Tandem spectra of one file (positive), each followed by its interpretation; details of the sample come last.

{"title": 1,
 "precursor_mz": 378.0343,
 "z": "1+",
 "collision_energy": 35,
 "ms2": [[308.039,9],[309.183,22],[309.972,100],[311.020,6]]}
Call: Likely inorganic or metal-containing ion. This scan alone may not settle the call. (p = 0.78). It comes off at 2158 s.

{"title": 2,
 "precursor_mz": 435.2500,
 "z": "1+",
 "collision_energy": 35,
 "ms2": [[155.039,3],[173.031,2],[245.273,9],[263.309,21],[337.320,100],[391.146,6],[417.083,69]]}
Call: Ion formula probably C21H40O7P+. This scan alone may not settle the call. Much of the strong signal is not assigned to this ion. It comes off at 2159 s.

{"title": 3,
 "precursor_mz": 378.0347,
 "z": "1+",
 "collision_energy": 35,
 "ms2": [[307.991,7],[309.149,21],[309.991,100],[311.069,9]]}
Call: Likely inorganic or metal-containing ion. This scan alone may not settle the call. (p = 0.78). It comes off at 2160 s.

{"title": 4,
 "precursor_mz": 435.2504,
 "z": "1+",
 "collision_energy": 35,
 "ms2": [[155.008,3],[169.099,3],[245.220,11],[263.230,24],[337.274,100,"C21H37O3+ (H3PO4 lost)"],[399.447,3],[417.201,55]]}
Call: Tentatively the lipid LPA 18:2 (C21H39O7P, [M+H]+). (p = 0.51). It comes off at 2161 s.

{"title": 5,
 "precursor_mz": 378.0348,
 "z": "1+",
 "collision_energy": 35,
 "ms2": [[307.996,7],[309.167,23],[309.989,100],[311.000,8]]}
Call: Likely inorganic or metal-containing ion. (p = 0.80). It comes off at 2162 s.

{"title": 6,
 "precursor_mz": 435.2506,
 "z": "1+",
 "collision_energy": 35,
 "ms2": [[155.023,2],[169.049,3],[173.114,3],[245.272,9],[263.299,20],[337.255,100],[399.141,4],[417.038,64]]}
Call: Ion formula probably C21H40O7P+. This scan alone may not settle the call. It comes off at 2163 s.

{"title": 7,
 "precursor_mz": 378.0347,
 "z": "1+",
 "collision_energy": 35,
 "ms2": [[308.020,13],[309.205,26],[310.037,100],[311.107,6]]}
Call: Likely inorganic or metal-containing ion. This scan alone may not settle the call. (p = 0.78). It comes off at 2163 s.

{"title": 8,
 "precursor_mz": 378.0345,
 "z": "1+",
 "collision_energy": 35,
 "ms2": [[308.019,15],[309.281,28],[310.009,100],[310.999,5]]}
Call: Likely inorganic or metal-containing ion. This scan alone may not settle the call. (p = 0.78). It comes off at 2165 s.

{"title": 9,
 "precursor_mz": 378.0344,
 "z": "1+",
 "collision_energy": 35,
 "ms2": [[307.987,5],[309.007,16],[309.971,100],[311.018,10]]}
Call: Likely inorganic or metal-containing ion. This scan alone may not settle the call. (p = 0.78). It comes off at 2167 s.

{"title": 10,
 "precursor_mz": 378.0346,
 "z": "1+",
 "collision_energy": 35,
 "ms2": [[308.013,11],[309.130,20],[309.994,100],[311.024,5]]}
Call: Likely inorganic or metal-containing ion. This scan alone may not settle the call. (p = 0.78). It comes off at 2169 s.

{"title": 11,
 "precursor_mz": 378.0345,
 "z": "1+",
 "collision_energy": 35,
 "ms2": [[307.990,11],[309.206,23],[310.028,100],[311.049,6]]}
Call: Likely inorganic or metal-containing ion. This scan alone may not settle the call. (p = 0.78). It comes off at 2171 s.

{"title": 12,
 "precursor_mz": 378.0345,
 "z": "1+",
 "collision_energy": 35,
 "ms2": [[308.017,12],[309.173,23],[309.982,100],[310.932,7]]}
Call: Likely inorganic or metal-containing ion. This scan alone may not settle the call. (p = 0.78). It comes off at 2173 s.

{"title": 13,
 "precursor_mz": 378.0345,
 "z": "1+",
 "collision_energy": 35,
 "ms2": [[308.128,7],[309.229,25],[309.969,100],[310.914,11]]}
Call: Likely inorganic or metal-containing ion. This scan alone may not settle the call. (p = 0.78). It comes off at 2175 s.

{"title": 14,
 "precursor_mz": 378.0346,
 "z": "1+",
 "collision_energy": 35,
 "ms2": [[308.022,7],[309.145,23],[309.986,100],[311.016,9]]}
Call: Likely inorganic or metal-containing ion. This scan alone may not settle the call. (p = 0.78). It comes off at 2177 s.

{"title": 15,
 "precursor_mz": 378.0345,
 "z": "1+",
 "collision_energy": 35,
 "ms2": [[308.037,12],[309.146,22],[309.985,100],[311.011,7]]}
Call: Likely inorganic or metal-containing ion. This scan alone may not settle the call. (p = 0.78). It comes off at 2179 s.

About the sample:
Listed for the study as a whole: Jatropha curcas, blank sample
Instrument: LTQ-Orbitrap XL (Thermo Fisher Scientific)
This injection: isolate: KDRI2022_SE15_JC0002; tissue: fruit; dev stage: stage 2
Project: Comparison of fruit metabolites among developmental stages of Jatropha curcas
